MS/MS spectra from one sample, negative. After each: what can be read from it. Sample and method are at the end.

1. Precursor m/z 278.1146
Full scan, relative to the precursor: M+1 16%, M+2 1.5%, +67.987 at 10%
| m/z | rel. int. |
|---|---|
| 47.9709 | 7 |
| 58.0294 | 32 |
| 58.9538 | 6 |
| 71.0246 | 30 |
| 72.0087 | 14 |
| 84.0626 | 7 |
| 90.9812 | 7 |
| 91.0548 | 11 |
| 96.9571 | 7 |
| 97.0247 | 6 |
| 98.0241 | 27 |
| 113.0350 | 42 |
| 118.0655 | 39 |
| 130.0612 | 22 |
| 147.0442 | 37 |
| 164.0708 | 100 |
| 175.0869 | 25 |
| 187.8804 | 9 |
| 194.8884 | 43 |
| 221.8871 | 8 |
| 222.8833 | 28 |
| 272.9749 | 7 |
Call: Tentatively asparaginyl-phenylalanine, NC(=O)CC(N)C(=O)NC(Cc1ccccc1)C(=O)O or a related isomer (C13H17N3O4, [M-H]-). RT = 5.7 min Collision energy 35.
Peak formulas, by exact mass: m/z 175.0869 C10H11N2O- (C3H5NO3 lost) | m/z 164.0708 C9H10NO2- (C4H6N2O2 lost) | m/z 147.0442 C9H7O2- (C4H9N3O2 lost) | m/z 130.0612 C4H8N3O2- (C9H8O2 lost) | m/z 118.0655 C8H8N- (C5H8N2O4 lost) | m/z 113.0350 C4H5N2O2- (C9H11NO2 lost) | m/z 98.0241 C4H4NO2- (C9H12N2O2 lost) | m/z 91.0548 C7H7- (C6H9N3O4 lost) | m/z 72.0087 C2H2NO2- | m/z 71.0246 C2H3N2O- | m/z 58.0294 C2H4NO-

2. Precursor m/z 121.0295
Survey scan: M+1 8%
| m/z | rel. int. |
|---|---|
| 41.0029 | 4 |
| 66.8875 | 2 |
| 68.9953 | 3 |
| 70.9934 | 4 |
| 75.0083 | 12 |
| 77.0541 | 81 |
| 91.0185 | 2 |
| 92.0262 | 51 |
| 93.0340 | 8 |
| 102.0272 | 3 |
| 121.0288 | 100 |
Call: The ion is C7H5O2-. RT = 6.6 min Collision energy 35.

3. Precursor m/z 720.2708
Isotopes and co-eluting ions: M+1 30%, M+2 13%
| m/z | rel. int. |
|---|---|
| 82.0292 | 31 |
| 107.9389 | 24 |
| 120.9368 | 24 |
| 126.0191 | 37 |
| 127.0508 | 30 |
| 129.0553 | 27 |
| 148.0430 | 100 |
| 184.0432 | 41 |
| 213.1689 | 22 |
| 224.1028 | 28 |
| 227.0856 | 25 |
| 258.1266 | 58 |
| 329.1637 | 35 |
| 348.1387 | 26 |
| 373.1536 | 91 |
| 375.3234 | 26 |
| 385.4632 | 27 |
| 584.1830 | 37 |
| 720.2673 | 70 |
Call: No formula scored well. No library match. RT = 6.4 min Collision energy 35.

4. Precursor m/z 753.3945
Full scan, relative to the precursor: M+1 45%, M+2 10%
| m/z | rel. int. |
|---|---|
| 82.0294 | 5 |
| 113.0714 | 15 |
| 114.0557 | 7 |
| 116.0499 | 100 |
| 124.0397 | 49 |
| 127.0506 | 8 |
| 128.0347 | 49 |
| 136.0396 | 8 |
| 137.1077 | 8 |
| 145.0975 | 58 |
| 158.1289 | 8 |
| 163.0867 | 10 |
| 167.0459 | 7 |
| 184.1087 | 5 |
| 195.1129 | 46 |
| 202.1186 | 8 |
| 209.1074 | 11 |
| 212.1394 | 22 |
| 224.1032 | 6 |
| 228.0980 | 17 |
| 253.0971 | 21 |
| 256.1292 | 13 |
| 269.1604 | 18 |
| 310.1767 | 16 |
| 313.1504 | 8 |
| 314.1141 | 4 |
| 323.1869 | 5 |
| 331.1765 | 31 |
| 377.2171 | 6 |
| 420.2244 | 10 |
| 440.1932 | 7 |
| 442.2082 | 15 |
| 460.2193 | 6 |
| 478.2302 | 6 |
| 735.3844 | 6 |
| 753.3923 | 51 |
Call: No formula scored well. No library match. RT = 6.0 min Collision energy 35.

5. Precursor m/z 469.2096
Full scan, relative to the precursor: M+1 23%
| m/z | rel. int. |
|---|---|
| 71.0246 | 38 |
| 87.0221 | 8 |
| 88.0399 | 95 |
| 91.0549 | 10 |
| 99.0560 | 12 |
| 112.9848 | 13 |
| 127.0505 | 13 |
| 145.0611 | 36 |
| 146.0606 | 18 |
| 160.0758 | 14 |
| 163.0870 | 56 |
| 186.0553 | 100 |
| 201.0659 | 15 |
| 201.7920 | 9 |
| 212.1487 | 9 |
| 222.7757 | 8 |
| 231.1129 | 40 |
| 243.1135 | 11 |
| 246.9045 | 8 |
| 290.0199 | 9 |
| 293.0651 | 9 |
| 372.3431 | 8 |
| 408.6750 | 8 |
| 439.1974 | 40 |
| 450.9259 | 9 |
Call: Ion formula probably C24H29N4O6-. RT = 6.5 min Collision energy 35.
Peak formulas, by exact mass: m/z 439.1974 C23H27N4O5- (CH2O lost) | m/z 243.1135 C14H15N2O2- | m/z 231.1129 C13H15N2O2- | m/z 201.0659 C11H9N2O2- | m/z 186.0553 C11H8NO2- | m/z 163.0870 C9H11N2O- | m/z 160.0758 C10H10NO- | m/z 146.0606 C9H8NO- | m/z 145.0611 C5H9N2O3- | m/z 127.0505 C5H7N2O2- | m/z 99.0560 C4H7N2O- | m/z 91.0549 C7H7- | m/z 88.0399 C3H6NO2- | m/z 71.0246 C2H3N2O-

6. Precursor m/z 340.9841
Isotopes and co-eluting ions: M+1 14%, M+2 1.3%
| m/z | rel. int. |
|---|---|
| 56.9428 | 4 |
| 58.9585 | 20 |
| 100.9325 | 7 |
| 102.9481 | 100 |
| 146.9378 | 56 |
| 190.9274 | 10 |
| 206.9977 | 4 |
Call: Reads as inorganic or metal-containing ion. RT = 5.5 min Collision energy 35.

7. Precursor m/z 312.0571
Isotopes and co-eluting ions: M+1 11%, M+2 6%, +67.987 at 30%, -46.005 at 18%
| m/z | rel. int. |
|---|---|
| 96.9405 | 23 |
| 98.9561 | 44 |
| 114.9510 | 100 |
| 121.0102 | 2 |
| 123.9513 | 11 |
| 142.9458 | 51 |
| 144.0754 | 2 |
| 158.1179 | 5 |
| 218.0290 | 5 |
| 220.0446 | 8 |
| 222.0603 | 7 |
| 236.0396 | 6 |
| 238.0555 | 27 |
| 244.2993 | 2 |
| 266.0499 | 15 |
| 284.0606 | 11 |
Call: Losses from the precursor: CO to 284.0606, CH2O2 to 266.0499, C2H2O3 to 238.0555. No formula scored well. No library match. RT = 5.9 min Collision energy 35.

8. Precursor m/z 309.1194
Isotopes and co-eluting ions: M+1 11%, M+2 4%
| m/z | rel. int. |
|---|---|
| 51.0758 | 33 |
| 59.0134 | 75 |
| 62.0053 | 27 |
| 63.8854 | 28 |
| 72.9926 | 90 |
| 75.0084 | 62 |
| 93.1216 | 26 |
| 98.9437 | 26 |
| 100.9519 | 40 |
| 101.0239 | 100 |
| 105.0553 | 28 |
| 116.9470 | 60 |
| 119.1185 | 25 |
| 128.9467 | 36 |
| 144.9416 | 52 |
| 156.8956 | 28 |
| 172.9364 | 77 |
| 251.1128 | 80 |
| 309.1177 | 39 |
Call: Ion formula probably C12H21O9-. RT = 6.2 min Collision energy 35.

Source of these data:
Source: Homo sapiens
Acquired on: Thermo Orbitrap Fusion Lumos Tribrid
Study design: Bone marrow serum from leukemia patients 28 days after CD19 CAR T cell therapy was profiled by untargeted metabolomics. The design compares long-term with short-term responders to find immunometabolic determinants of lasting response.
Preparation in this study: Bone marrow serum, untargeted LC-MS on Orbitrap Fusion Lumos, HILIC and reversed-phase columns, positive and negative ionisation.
Treatment: CD19 CAR T cell therapy
Material: bone marrow serum
Clinical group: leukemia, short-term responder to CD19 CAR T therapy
Method: reversed-phase negative
Time: day 28 after CAR T infusion
Project: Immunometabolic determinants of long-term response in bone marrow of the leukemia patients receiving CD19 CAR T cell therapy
